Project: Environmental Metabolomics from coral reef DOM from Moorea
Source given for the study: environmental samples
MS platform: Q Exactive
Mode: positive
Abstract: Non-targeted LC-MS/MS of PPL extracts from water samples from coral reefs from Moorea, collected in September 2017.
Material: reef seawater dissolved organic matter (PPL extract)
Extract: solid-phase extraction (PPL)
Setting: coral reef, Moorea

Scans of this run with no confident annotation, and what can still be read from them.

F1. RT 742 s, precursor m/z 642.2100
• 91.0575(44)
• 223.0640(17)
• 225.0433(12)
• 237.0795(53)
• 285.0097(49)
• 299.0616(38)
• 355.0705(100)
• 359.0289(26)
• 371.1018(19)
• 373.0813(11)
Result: Likely siloxane background ion. Estimated probability 0.95.

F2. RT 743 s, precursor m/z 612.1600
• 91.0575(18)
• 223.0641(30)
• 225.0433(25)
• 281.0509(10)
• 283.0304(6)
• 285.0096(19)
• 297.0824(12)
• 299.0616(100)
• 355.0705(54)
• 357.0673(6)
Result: Likely siloxane background ion. Estimated probability 0.95.

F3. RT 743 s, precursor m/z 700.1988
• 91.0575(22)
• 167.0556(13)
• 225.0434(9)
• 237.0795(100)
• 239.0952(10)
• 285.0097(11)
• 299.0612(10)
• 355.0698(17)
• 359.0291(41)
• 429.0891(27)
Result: Likely siloxane background ion. Estimated probability 0.95.

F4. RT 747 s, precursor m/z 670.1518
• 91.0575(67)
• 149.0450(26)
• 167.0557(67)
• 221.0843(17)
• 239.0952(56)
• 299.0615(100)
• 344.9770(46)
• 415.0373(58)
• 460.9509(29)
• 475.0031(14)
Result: Likely siloxane background ion. Estimated probability 0.95.

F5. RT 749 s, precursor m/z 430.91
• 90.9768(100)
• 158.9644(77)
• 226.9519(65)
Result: Likely inorganic or metal-containing ion. Estimated probability 0.80.

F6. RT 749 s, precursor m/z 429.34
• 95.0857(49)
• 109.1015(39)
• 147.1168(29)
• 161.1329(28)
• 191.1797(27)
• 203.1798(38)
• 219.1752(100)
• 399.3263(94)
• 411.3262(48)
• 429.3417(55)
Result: Fragments with one fitting formula: 161.1329 C12H17+, 147.1168 C11H15+, 109.1015 C8H13+, 95.0857 C7H11+. No confident formula. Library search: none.

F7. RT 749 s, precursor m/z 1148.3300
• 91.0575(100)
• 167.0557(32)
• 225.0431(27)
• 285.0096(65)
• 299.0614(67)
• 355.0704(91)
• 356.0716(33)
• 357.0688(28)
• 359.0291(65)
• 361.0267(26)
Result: Likely siloxane background ion. Estimated probability 0.95.

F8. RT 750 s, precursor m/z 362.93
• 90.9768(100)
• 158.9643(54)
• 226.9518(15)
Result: Probably not a sample metabolite as such: salt cluster ion, C2H9O10SNa6+. Estimated probability 0.97.

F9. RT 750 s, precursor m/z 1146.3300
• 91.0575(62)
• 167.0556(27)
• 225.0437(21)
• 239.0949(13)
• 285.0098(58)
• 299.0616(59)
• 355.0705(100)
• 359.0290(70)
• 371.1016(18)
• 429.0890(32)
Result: Likely siloxane background ion. Estimated probability 0.95.

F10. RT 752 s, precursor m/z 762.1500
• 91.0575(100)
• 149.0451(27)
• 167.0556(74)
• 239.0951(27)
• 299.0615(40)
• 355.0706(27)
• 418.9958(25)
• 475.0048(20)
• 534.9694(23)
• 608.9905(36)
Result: Likely siloxane background ion. Estimated probability 0.95.

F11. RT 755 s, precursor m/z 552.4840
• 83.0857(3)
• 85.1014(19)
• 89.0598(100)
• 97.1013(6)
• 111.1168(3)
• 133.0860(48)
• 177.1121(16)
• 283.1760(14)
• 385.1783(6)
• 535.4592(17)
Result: Fragments with one fitting formula: 133.0860 C6H13O3+, 97.1013 C7H13+, 89.0598 C4H9O2+, 85.1014 C6H13+. No confident formula. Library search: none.

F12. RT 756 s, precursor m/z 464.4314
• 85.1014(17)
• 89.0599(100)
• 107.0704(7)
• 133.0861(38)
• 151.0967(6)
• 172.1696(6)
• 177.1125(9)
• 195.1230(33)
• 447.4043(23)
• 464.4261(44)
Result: Fragments with one fitting formula: 172.1696 C10H22NO+, 151.0967 C6H15O4+, 133.0861 C6H13O3+, 107.0704 C4H11O3+, 89.0599 C4H9O2+, 85.1014 C6H13+. No confident formula. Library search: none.

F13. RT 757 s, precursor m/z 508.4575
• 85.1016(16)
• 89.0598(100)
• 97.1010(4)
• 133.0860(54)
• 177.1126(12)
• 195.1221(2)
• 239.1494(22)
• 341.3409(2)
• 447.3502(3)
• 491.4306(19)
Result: Fragments with one fitting formula: 133.0860 C6H13O3+, 89.0598 C4H9O2+, 85.1016 C6H13+. No confident formula. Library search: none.

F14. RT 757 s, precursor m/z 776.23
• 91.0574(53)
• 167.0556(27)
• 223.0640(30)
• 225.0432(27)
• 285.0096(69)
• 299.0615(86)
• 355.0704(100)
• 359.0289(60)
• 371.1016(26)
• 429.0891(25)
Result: Likely siloxane background ion. Estimated probability 0.95.

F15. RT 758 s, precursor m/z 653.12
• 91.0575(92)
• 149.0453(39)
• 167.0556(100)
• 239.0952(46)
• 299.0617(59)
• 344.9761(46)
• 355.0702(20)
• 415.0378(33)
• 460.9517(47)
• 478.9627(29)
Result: Likely siloxane background ion. Estimated probability 0.95.

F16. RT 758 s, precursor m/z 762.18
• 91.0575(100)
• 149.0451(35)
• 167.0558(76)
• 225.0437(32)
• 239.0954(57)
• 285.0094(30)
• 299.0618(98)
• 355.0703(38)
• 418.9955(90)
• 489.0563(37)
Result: Likely siloxane background ion. Estimated probability 0.95.

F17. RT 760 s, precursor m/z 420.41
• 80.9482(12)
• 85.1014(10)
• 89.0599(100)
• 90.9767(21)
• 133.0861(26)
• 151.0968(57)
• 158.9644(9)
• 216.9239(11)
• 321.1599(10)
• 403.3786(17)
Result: Fragments with one fitting formula: 151.0968 C6H15O4+, 133.0861 C6H13O3+, 89.0599 C4H9O2+, 85.1014 C6H13+. No confident formula. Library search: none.

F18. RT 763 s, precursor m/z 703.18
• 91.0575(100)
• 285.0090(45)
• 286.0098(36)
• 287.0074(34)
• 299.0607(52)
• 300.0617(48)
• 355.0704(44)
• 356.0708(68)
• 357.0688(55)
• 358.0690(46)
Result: No confident formula. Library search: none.

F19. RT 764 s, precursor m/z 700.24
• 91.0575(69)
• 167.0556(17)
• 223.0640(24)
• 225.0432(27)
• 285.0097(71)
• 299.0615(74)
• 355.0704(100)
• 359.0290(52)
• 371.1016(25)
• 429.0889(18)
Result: Likely siloxane background ion. Estimated probability 0.95.

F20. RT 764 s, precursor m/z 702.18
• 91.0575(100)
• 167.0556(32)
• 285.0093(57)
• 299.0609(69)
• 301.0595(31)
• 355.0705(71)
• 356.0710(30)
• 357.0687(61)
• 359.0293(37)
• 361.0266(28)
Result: Likely siloxane background ion. Estimated probability 0.95.

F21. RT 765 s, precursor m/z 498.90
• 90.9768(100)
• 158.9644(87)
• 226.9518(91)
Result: Probably not a sample metabolite as such: salt cluster ion, C7H3O10F6Na6+. Estimated probability 0.96.

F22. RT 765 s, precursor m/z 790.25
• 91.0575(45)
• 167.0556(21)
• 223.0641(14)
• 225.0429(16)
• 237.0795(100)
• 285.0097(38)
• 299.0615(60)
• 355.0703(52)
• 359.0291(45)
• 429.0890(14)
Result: Likely siloxane background ion. Estimated probability 0.95.

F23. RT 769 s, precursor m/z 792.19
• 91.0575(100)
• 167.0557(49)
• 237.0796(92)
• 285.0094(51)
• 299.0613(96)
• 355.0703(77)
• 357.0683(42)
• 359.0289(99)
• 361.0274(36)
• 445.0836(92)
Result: Likely siloxane background ion. Estimated probability 0.95.

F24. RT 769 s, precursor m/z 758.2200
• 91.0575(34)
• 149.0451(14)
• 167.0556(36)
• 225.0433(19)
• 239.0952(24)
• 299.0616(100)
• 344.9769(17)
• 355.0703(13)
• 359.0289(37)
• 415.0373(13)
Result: Likely siloxane background ion. Estimated probability 0.95.

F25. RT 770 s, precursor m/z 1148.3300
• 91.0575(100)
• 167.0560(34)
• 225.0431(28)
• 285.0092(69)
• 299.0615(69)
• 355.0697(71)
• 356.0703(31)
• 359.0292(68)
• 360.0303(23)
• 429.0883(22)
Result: Likely siloxane background ion. Estimated probability 0.95.

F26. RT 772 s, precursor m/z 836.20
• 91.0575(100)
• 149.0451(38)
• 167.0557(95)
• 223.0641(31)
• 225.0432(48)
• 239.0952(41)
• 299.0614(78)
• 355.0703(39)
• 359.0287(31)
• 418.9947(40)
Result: Likely siloxane background ion. Estimated probability 0.95.

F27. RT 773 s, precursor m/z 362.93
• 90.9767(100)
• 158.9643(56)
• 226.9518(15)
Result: Probably not a sample metabolite as such: salt cluster ion, C2H9O10SNa6+. Estimated probability 0.97.

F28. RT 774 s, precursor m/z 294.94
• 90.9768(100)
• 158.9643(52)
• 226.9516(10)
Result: Likely inorganic or metal-containing ion. Estimated probability 0.80.

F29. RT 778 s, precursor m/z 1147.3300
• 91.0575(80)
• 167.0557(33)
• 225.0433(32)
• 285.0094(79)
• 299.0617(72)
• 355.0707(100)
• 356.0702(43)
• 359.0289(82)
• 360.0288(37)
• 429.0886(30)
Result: Likely siloxane background ion. Estimated probability 0.95.

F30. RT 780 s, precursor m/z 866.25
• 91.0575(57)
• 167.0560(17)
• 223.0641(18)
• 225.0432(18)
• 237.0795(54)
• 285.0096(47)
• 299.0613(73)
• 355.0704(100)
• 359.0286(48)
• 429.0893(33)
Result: Likely siloxane background ion. Estimated probability 0.95.
